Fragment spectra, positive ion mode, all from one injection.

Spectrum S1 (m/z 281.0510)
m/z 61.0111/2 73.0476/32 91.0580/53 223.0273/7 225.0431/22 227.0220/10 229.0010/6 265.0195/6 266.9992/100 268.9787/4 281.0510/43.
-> Likely siloxane background ion. Retention time: 0.0 min.

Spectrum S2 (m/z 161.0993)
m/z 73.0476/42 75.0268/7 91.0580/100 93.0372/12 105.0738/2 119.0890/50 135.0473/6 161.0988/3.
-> No confident match or formula. Retention time: 0.0 min.

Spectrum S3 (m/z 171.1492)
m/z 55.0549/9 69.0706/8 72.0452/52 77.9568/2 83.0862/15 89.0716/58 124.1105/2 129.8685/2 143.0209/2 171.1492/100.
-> Fragments with one fitting formula: 89.0716 C3H9N2O+, 83.0862 C6H11+. Retention time: 0.0 min.

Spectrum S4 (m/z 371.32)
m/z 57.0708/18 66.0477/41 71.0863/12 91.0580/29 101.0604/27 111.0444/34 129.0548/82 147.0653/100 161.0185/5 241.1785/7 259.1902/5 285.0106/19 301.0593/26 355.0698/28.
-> Fragments with one fitting formula: 147.0653 C6H11O4+, 129.0548 C6H9O3+, 111.0444 C6H7O2+. Retention time: 0.0 min.

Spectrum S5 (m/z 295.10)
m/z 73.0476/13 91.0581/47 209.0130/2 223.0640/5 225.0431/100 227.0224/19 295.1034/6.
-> Likely siloxane background ion. Retention time: 0.0 min.

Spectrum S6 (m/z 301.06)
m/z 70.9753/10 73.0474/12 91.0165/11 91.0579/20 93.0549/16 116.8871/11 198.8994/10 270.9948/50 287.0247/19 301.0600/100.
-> Likely inorganic or metal-containing ion. This scan alone may not settle the call. Retention time: 0.0 min.

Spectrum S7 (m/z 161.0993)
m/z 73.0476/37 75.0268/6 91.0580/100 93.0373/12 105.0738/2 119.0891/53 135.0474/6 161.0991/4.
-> Unknown. Retention time: 0.0 min.

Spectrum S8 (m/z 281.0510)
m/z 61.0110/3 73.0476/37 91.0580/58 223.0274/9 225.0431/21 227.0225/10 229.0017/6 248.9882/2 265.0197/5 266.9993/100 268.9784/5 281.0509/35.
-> Likely siloxane background ion. Retention time: 0.1 min.

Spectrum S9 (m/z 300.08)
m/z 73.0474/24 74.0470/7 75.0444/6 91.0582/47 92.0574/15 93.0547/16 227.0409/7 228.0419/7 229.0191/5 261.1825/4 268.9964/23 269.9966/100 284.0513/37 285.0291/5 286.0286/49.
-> Fragments with one fitting formula: 93.0547 C3H9O3+, 75.0444 C3H7O2+. Retention time: 0.1 min.

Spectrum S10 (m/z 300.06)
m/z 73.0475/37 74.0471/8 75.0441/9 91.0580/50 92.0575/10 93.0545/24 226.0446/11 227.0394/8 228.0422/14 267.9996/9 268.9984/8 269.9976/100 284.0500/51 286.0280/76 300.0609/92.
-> Fragments with one fitting formula: 93.0545 C3H9O3+, 75.0441 C3H7O2+. Retention time: 0.1 min.

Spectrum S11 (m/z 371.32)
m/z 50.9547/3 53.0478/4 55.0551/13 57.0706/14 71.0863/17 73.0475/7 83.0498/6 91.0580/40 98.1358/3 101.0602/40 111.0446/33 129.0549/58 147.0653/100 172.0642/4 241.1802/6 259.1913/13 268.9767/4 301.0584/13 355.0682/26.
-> Fragments with one fitting formula: 147.0653 C6H11O4+, 129.0549 C6H9O3+, 111.0446 C6H7O2+, 101.0602 C5H9O2+. Retention time: 0.1 min.

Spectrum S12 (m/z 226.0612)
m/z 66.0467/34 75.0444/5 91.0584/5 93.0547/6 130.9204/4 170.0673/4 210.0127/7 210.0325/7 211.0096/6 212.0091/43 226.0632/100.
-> Fragments with one fitting formula: 75.0444 C3H7O2+. Retention time: 0.1 min.

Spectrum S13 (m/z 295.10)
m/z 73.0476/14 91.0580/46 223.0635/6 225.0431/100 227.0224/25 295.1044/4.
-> Likely siloxane background ion. Retention time: 0.1 min.

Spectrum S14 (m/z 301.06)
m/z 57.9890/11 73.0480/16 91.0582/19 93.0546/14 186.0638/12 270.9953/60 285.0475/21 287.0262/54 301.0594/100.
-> Likely inorganic or metal-containing ion. This scan alone may not settle the call. Retention time: 0.1 min.

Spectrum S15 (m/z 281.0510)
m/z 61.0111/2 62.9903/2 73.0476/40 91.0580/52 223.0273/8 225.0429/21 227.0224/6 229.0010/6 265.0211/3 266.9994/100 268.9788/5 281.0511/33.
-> Likely siloxane background ion. Retention time: 0.1 min.

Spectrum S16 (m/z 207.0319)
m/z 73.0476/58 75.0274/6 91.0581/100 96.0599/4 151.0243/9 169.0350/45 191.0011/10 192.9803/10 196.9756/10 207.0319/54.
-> Likely metal adduct ion. Retention time: 0.1 min.

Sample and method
Sample origin: Curvularia lunata
Instrument: Q Exactive Plus
Preparation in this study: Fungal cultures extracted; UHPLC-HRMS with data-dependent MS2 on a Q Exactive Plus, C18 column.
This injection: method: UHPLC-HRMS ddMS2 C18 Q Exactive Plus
Data set: environmental fungi dataset 01
